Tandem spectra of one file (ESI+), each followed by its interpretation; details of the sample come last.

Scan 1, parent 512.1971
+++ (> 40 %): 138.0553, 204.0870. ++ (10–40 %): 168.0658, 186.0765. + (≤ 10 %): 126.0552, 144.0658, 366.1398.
Tentatively globo-H, CC(=O)NC1C(O)OC(CO)C(O)C1OC1OC(CO)C(O)C(O)C1OC1OC(C)C(O)C(O)C1O or a related isomer (C20H35NO15, [M+H-H2O]+). Class: Organooxygen compounds. Eluted at 46.9 min.
Peak assignments: 126.0552 C6H8NO2+; 138.0553 C7H8NO2+; 144.0658 C6H10NO3+; 168.0658 C8H10NO3+; 186.0765 C8H12NO4+; 204.0870 C8H14NO5+; 366.1398 C14H24NO10+ (C6H10O4 lost)
Chance of each structure for C20H35NO15 [M+H-H2O]+: globo-H, CC(=O)NC1C(O)OC(CO)C(O)C1OC1OC(CO)C(O)C(O)C1OC1OC(C)C(O)C(O)C1O: 0.31; Glycan Le-X Trisaccharide, CC(=O)NC1C(O)OC(CO)C(OC2OC(CO)C(O)C(O)C2O)C1OC1OC(C)C(O)C(O)C1O: 0.08; Glycan Le-A Trisaccharide, CC(=O)NC1C(O)OC(CO)C(OC2OC(C)C(O)C(O)C2O)C1OC1OC(CO)C(O)C(O)C1O: 0.06; none of these: 0.55

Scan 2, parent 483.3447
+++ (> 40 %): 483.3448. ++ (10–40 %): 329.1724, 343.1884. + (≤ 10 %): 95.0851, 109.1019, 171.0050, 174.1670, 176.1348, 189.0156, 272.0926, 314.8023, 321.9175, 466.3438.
Tentatively 2-O-(8-methylnonyl) 1-O-undecyl benzene-1,2-dicarboxylate, CCCCCCCCCCCOC(=O)c1ccccc1C(=O)OCCCCCCCC(C)C or a related isomer (C29H48O4, [M+Na]+). Eluted at 47.6 min.
Peak assignments: 95.0851 C7H11+; 109.1019 C8H13+; 189.0156 C8H6NaO4+; 329.1724 C18H26NaO4+ (C11H22 lost); 343.1884 C19H28NaO4+ (C10H20 lost); 483.3448 precursor
Chance of each structure for C29H48O4 [M+Na]+: 1-O-decyl 2-O-undecyl benzene-1,2-dicarboxylate, CCCCCCCCCCCOC(=O)c1ccccc1C(=O)OCCCCCCCCCC: 0.27; 1-O-decyl 2-O-(9-methyldecyl) benzene-1,2-dicarboxylate, CCCCCCCCCCOC(=O)c1ccccc1C(=O)OCCCCCCCCC(C)C: 0.10; CC(C)CCCCCCCCOC(=O)c1ccccc1C(=O)OCCCCCCCC(C)C: 0.07; 2-O-(8-methylnonyl) 1-O-undecyl benzene-1,2-dicarboxylate, CCCCCCCCCCCOC(=O)c1ccccc1C(=O)OCCCCCCCC(C)C: 0.05; none of these: 0.51

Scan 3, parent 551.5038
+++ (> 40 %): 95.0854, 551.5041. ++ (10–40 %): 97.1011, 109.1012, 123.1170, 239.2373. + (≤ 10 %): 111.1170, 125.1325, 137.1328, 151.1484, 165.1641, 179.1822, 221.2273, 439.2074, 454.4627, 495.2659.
Composition C35H67O4+; not identified further. Class: Glycerolipids. Eluted at 47.7 min.
Peak assignments: 95.0854 C7H11+; 97.1011 C7H13+; 109.1012 C8H13+; 111.1170 C8H15+; 123.1170 C9H15+; 125.1325 C9H17+; 137.1328 C10H17+; 151.1484 C11H19+; 165.1641 C12H21+; 221.2273 C16H29+; 239.2373 C16H31O+; 551.5041 precursor

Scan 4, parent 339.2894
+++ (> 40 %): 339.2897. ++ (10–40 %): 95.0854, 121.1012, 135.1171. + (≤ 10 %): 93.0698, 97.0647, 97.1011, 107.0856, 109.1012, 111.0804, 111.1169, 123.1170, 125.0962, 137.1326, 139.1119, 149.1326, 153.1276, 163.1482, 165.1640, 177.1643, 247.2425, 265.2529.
Likely formula C21H40O4 ([M+H-H2O]+, ion C21H39O3+). Eluted at 47.8 min.
Peak assignments: 93.0698 C7H9+; 95.0854 C7H11+; 97.0647 C6H9O+; 97.1011 C7H13+; 107.0856 C8H11+; 109.1012 C8H13+; 111.0804 C7H11O+; 111.1169 C8H15+; 121.1012 C9H13+; 123.1170 C9H15+; 125.0962 C8H13O+; 135.1171 C10H15+; 137.1326 C10H17+; 139.1119 C9H15O+; 149.1326 C11H17+ (C10H22O3 lost); 153.1276 C10H17O+ (C11H22O2 lost); 163.1482 C12H19+ (C9H20O3 lost); 165.1640 C12H21+ (C9H18O3 lost); 177.1643 C13H21+ (C8H18O3 lost); 247.2425 C18H31+ (C3H8O3 lost); 265.2529 C18H33O+ (C3H6O2 lost); 339.2897 precursor

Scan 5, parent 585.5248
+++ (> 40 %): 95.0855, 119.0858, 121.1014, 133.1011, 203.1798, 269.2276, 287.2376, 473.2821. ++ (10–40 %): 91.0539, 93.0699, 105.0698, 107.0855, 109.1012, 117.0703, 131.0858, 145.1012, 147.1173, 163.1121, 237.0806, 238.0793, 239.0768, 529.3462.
Tentative composition C39H69O3+. This scan alone may not settle the call. Eluted at 47.8 min.
Peak assignments: 91.0539 C7H7+; 93.0699 C7H9+; 95.0855 C7H11+; 105.0698 C8H9+; 107.0855 C8H11+; 109.1012 C8H13+; 117.0703 C9H9+; 119.0858 C9H11+; 121.1014 C9H13+; 131.0858 C10H11+; 133.1011 C10H13+; 145.1012 C11H13+; 147.1173 C11H15+; 163.1121 C11H15O+; 203.1798 C15H23+; 269.2276 C20H29+; 287.2376 C20H31O+
Chance of each structure for C39H68O3 [M+H]+: nonadecanoyl (5Z,8Z,11Z,14Z)-icosa-5,8,11,14-tetraenoate, CCCCCC=CCC=CCC=CCC=CCCCC(=O)OC(=O)CCCCCCCCCCCCCCCCCC: 0.15; none of these: 0.85

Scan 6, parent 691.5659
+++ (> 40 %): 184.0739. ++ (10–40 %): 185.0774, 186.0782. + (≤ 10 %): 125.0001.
Likely inorganic or metal-containing ion. This scan alone may not settle the call. Eluted at 48.1 min.

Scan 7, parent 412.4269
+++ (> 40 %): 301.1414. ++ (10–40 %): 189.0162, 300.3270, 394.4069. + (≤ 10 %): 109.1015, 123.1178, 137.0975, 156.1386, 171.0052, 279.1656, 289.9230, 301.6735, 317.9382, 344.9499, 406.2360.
Small ions: 156.1386 C9H18NO+, 109.1015 C8H13+. Eluted at 48.1 min.

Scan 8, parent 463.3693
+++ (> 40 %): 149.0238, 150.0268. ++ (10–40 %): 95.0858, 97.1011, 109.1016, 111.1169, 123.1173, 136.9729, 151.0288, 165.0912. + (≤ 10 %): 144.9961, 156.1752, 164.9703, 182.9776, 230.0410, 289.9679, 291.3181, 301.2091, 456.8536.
Small ions: 156.1752 C10H22N+, 123.1173 C9H15+, 111.1169 C8H15+, 109.1016 C8H13+, 97.1011 C7H13+, 95.0858 C7H11+. Eluted at 48.5 min.

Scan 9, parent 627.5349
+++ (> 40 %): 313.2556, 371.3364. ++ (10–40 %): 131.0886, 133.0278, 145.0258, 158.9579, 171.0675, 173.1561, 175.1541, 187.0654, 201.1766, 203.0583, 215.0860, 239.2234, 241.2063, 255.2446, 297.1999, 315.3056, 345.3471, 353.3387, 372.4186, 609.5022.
Composition C41H71O4+; not identified further. This scan alone may not settle the call. Eluted at 48.6 min.

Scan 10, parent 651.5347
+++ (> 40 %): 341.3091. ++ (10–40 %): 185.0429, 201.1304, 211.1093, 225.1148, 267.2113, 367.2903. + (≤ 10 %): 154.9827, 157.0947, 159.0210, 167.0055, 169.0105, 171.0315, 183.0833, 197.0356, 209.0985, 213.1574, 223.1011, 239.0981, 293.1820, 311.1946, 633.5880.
Composition C43H71O4+; not identified further. This scan alone may not settle the call. Much of the strong signal is not assigned to this ion. Eluted at 49.1 min.

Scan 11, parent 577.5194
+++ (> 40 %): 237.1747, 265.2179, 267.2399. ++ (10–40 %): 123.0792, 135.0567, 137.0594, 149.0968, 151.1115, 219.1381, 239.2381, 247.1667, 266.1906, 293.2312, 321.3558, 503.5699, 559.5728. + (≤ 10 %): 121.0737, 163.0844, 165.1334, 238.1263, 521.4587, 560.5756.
Tentative composition C37H69O4+. Eluted at 49.2 min.

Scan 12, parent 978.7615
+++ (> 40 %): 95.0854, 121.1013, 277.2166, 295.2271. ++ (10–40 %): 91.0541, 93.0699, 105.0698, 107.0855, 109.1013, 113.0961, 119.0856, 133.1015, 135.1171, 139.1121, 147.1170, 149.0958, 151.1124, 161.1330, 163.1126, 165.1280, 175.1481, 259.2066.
Likely formula C57H100O11 ([M+NH4]+, ion C57H104NO11+). Eluted at 49.4 min.
Peak assignments: 91.0541 C7H7+; 93.0699 C7H9+; 95.0854 C7H11+; 105.0698 C8H9+; 107.0855 C8H11+; 109.1013 C8H13+; 113.0961 C7H13O+; 119.0856 C9H11+; 121.1013 C9H13+; 133.1015 C10H13+; 135.1171 C10H15+; 139.1121 C9H15O+; 147.1170 C11H15+; 149.0958 C10H13O+; 151.1124 C10H15O+; 161.1330 C12H17+; 163.1126 C11H15O+; 165.1280 C11H17O+; 175.1481 C13H19+; 259.2066 C18H27O+; 277.2166 C18H29O2+; 295.2271 C18H31O3+

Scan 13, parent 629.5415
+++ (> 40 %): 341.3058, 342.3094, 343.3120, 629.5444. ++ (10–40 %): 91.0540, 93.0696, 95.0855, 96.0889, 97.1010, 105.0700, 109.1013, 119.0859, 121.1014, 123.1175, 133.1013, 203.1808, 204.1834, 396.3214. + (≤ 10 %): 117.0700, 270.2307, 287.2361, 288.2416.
Tentative composition C41H71O4+. Class: Glycerolipids. The selected precursor is its M+2 isotope peak. Eluted at 49.8 min.

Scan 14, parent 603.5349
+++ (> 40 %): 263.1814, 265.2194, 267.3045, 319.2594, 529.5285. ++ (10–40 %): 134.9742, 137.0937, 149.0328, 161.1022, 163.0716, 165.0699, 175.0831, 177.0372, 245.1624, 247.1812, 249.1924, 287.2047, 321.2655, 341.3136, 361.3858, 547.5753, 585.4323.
Tentative composition C39H71O4+. Eluted at 50.1 min.

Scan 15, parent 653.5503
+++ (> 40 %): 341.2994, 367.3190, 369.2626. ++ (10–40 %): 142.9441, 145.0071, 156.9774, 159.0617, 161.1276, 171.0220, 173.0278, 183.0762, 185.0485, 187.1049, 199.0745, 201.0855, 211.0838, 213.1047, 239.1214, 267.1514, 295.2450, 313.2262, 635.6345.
Composition C43H73O4+; not identified further. This scan alone may not settle the call. Much of the strong signal is not assigned to this ion. Eluted at 50.2 min.

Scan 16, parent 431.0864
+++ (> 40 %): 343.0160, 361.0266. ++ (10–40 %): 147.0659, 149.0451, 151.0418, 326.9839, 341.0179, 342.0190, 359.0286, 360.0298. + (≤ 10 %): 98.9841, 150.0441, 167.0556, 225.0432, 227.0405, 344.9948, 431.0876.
Likely metal adduct ion. Eluted at 50.4 min.

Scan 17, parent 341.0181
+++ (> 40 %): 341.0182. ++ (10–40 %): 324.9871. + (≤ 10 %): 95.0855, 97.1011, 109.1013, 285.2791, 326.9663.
Ranked ion formulas (unconfirmed): C14H14ClN2O2S2+ 0.43; C10H15O9P2+ 0.11. Small ions: 109.1013 C8H13+, 95.0855 C7H11+. Eluted at 50.5 min.

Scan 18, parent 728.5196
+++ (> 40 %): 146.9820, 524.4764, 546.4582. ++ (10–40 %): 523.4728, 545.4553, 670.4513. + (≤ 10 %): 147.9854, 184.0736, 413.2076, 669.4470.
Likely formula C38H76NO8P ([M+Na]+, ion C38H76NNaO8P+). Eluted at 51.4 min.
Peak assignments: 146.9820 C2H5NaO4P+; 523.4728 C33H63O4+; 669.4470 C35H67NaO8P+ (C3H9N lost)

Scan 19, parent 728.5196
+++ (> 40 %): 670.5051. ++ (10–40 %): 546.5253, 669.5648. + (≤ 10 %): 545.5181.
Composition C38H76NNaO8P+; not identified further. This scan alone may not settle the call. Much of the strong signal is not assigned to this ion. Eluted at 51.4 min.

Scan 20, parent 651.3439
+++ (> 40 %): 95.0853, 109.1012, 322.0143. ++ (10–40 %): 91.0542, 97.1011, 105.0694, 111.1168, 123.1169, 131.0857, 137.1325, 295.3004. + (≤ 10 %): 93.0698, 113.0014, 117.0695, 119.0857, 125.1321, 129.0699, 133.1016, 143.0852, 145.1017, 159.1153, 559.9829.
Ranked ion formulas (unconfirmed): C40H47N2O6+ 0.09. Small ions: 145.1017 C11H13+, 143.0852 C11H11+, 137.1325 C10H17+, 133.1016 C10H13+, 131.0857 C10H11+, 129.0699 C10H9+, 125.1321 C9H17+, 123.1169 C9H15+, 119.0857 C9H11+, 117.0695 C9H9+, 111.1168 C8H15+, 109.1012 C8H13+, 105.0694 C8H9+, 97.1011 C7H13+, 95.0853 C7H11+, 93.0698 C7H9+, 91.0542 C7H7+. Eluted at 51.6 min.

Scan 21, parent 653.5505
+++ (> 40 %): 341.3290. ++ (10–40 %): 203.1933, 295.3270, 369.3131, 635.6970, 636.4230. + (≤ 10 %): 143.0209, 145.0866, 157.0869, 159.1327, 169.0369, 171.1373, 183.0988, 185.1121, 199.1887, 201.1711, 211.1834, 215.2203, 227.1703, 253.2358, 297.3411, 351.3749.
Composition C43H73O4+; not identified further. This scan alone may not settle the call. Much of the strong signal is not assigned to this ion. Eluted at 51.7 min.

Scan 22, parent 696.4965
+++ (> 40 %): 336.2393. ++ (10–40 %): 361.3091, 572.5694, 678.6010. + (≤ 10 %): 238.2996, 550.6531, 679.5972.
Composition C39H71NO7P+; not identified further. This scan alone may not settle the call. Eluted at 51.8 min.

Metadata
Organism: Homo sapiens
MS platform: LTQ Orbitrap Velos
Preparation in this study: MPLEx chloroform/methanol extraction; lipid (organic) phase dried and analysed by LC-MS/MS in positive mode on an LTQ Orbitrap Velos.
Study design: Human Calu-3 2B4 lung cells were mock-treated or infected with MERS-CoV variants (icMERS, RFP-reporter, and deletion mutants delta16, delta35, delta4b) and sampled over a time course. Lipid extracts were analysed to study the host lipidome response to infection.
Treatment: icMERS-CoV infection
Time: 3 hours
Method: lipidomics, positive mode
Material: Calu-3 2B4 cells
Study: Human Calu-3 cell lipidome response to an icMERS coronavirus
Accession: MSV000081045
